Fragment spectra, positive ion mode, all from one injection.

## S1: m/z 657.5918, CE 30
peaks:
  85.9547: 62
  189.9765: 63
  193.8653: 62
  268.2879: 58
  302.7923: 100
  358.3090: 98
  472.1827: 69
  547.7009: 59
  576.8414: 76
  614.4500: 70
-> Likely inorganic or metal-containing ion. Estimated probability 0.65. RT 506 s.

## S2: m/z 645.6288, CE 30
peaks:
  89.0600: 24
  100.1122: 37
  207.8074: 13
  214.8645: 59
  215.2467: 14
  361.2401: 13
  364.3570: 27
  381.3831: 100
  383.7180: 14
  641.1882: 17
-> Tentative composition C42H81N2O2+. RT 506 s.

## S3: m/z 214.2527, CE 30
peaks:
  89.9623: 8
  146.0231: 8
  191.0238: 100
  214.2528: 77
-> Tentative composition C14H32N+. The spectrum may be mixed. RT 507 s.

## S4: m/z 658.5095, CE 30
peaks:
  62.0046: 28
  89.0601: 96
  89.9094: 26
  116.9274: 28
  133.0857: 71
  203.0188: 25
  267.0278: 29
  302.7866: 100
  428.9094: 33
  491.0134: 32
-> Fragment formulas: 203.0188 C7H7O7+, 133.0857 C6H13O3+, 89.0601 C4H9O2+. Tentative composition C33H72NO11+. Much of the strong signal is not assigned to this ion. RT 507 s.

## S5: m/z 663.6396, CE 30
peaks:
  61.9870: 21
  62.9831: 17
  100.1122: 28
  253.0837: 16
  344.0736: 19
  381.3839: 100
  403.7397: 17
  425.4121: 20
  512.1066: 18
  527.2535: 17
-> Tentative composition C42H83N2O3+. Another ion of the same compound would help confirm this. Estimated probability 0.74. RT 507 s.

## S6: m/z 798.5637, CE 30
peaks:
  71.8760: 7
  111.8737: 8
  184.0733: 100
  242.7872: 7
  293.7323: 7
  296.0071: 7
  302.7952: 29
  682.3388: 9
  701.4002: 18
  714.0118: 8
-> Likely formula C44H80NO9P ([M+H]+, ion C44H81NO9P+). Estimated probability 0.74. RT 508 s.

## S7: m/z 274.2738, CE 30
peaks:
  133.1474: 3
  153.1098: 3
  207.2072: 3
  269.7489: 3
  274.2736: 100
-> The ion is C16H36NO2+. This scan alone may not settle the call. RT 508 s.

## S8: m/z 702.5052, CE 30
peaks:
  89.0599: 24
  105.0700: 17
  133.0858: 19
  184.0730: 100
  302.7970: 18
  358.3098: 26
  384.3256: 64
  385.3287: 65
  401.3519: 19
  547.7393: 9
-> Probably PC 30:2, C38H72NO8P, as [M+H]+. Estimated probability 0.74. The spectrum may be mixed. RT 508 s.

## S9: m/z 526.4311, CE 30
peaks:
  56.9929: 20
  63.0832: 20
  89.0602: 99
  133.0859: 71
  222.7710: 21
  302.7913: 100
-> Formula: undetermined. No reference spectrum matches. RT 509 s.

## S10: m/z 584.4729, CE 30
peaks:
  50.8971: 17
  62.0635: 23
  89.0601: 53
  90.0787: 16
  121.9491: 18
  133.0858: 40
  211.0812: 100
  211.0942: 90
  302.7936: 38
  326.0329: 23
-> Formula: undetermined. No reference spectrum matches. RT 509 s.

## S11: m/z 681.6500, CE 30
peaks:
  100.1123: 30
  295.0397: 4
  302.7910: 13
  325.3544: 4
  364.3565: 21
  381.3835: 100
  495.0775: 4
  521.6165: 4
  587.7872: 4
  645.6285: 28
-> The ion is C42H85N2O4+. RT 510 s.

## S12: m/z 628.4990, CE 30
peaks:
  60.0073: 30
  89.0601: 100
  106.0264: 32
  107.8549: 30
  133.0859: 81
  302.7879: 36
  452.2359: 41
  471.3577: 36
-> Peaks explained: 133.0859 C6H13O3+, 89.0601 C4H9O2+. Tentative composition C32H70NO10+. Estimated probability 0.55. RT 510 s.

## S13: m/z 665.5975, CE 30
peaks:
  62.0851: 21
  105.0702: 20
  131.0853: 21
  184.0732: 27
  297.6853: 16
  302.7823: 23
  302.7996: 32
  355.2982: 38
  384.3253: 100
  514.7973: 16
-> Formula: undetermined. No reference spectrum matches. RT 510 s.

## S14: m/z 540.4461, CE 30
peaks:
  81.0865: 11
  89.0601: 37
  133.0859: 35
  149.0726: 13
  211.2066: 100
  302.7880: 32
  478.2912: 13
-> Tentative composition C28H62NO8+. Estimated probability 0.55. RT 511 s.
Chance of each structure for C28H58O8 [M+NH4]+: CCCCCCCCCCCCCCOCCOCCOCCOCCOCCOCCOCCO: 0.39; none of these: 0.61

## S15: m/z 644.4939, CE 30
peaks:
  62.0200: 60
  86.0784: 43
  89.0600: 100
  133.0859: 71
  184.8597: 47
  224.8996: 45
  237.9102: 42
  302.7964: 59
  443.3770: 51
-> Fragments: 133.0859 C6H13O3+, 89.0600 C4H9O2+. Tentative composition C32H70NO11+. Much of the strong signal is not assigned to this ion. RT 511 s.

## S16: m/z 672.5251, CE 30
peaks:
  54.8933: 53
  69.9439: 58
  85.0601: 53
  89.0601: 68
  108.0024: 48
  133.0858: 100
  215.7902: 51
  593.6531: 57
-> Tentative composition C34H74NO11+. Much of the strong signal is not assigned to this ion. RT 511 s.

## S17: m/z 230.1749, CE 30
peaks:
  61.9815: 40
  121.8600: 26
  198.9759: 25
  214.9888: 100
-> Tentative composition C12H24NO3+. This scan alone may not settle the call. Much of the strong signal is not assigned to this ion. The spectrum may be mixed. RT 511 s.

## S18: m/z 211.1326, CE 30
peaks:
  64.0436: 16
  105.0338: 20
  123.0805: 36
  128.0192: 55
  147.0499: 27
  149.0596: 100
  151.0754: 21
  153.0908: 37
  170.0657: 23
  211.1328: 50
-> Tentative composition C12H19O3+. Estimated probability 0.58. The spectrum may be mixed. RT 512 s.

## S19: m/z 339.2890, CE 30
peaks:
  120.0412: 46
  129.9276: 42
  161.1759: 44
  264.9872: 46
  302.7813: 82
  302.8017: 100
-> The ion is C21H39O3+. This scan alone may not settle the call. Much of the strong signal is not assigned to this ion. RT 512 s.

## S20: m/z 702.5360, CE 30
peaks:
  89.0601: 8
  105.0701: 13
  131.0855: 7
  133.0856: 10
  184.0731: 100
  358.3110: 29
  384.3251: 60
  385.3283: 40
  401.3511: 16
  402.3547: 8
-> Formula: undetermined. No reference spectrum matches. The spectrum may be mixed. RT 512 s.

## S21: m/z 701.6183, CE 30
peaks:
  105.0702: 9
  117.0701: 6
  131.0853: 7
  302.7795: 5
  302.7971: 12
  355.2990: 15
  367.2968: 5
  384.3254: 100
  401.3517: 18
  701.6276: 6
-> Assigned ions: 131.0853 C10H11+, 117.0701 C9H9+, 105.0702 C8H9+. Tentative composition C44H81N2O4+. Estimated probability 0.67. RT 513 s.
Chance of each structure for C44H80N2O4 [M+H]+: CCCCCCC(O)CCCCCCCCCCC(=O)NCc1cccc(CNC(=O)CCCCCCCCCCC(O)CCCCCC)c1: 0.32; none of these: 0.68

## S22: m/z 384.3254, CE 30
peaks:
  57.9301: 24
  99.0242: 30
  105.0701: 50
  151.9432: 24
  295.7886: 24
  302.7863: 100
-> Tentative composition C26H42NO+. Much of the strong signal is not assigned to this ion. RT 513 s.

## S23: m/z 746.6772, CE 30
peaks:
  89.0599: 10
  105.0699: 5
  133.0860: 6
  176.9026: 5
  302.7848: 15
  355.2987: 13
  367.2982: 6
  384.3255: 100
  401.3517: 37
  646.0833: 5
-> Formula: undetermined. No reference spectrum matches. RT 514 s.

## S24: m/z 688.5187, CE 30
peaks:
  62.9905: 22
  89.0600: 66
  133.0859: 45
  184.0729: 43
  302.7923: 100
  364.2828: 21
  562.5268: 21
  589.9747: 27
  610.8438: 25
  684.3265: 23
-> Formula: undetermined. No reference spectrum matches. RT 514 s.

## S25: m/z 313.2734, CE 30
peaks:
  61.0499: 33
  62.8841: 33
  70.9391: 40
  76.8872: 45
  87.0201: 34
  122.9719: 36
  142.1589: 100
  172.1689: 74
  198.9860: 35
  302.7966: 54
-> Tentative composition C19H37O3+. This scan alone may not settle the call. Much of the strong signal is not assigned to this ion. The spectrum may be mixed. RT 514 s.

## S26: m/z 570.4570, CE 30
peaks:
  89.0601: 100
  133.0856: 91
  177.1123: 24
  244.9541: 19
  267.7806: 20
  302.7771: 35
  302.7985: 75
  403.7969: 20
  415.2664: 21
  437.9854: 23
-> Tentative composition C29H64NO9+. The call may need more than this one scan. Much of the strong signal is not assigned to this ion. RT 515 s.

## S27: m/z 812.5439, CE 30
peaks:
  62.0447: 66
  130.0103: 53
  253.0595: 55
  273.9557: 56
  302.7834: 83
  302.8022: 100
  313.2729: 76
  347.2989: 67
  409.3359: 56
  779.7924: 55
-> Tentative composition C44H79NO10P+. This scan alone may not settle the call. Much of the strong signal is not assigned to this ion. RT 516 s.

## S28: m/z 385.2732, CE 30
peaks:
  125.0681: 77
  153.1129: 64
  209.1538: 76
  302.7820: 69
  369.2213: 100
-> The ion is C25H37O3+. This scan alone may not settle the call. Much of the strong signal is not assigned to this ion. RT 516 s.

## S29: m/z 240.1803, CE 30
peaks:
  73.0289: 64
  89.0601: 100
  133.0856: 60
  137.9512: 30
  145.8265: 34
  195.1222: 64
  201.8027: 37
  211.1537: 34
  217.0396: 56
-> Precursor loses C2H7N to 195.1222. Tentative composition C10H26NO5+. The call may need more than this one scan. The spectrum may be mixed. RT 516 s.

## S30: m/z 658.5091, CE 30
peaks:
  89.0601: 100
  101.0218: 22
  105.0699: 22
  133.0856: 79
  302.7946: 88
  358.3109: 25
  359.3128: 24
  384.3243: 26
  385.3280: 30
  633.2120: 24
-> Tentative composition C33H72NO11+. RT 517 s.

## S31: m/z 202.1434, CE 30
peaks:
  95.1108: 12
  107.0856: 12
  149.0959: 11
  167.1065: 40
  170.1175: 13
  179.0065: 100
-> Precursor loses H2O + NH3 to 167.1065. Likely formula C10H16O3 ([M+NH4]+, ion C10H20NO3+). The spectrum may be mixed. RT 518 s.

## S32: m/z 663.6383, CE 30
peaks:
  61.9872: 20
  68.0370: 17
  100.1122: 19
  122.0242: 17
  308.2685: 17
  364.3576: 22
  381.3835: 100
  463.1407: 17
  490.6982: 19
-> Tentative composition C42H83N2O3+. Another ion of the same compound would help confirm this. RT 518 s.

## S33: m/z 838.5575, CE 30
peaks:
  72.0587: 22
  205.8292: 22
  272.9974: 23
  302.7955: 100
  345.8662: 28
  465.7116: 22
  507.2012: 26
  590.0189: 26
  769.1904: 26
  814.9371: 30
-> The ion is C46H81NO10P+. This scan alone may not settle the call. Much of the strong signal is not assigned to this ion. RT 518 s.

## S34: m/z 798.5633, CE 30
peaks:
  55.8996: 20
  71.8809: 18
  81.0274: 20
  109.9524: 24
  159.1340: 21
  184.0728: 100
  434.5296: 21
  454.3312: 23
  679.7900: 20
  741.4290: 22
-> Fragments: 454.3312 C22H49NO6P+, 184.0728 C5H15NO4P+. Likely formula C44H80NO9P ([M+H]+, ion C44H81NO9P+). Much of the strong signal is not assigned to this ion. RT 519 s.

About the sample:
Mass spectrometer: Thermo Q Exactive HF-X Orbitrap
Study design: Hep3B liver cells expressing wild type or I148M mutant PNPLA3 were grown with or without oleic acid to study effects on the cellular lipidome. The design crosses genotype with oleic acid supplementation, with three biological replicates and technical injections each.
Sample: run type: pooled QC; method: data-dependent MS2, positive mode; chromatography: Reversed phase; Thermo Accucore C30 (150 x 2.1mm,2.6um); material: Hep3B Cells
Dataset: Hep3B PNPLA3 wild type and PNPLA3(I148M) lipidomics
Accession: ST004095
